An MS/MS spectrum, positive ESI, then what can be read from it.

spec = Spectrum(title="S1", precursor_mz=157.1012, charge="1+", msms=[(84.0445, 4), (97.0648, 3), (112.0759, 8), (115.0866, 4), (115.9641, 19), (116.0707, 5), (129.1023, 3), (133.9749, 4), (142.0778, 50, "C11H10+•"), (157.1012, 100, "C12H13+ (precursor)")])
Result: Best ion formula, uncertain: C12H13+. (p = 0.53). Elutes at 5.4 min.

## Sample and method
Organism or sample type: Homo sapiens
Mass spectrometer: Q Exactive
Study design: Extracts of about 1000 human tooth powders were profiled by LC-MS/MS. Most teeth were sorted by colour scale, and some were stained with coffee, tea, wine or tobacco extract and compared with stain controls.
Clinical group: no disease reported
Method: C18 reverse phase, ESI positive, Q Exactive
Extract: methanol-water (1:1)
Material: tooth powder
Study: phase2 1000 teeth
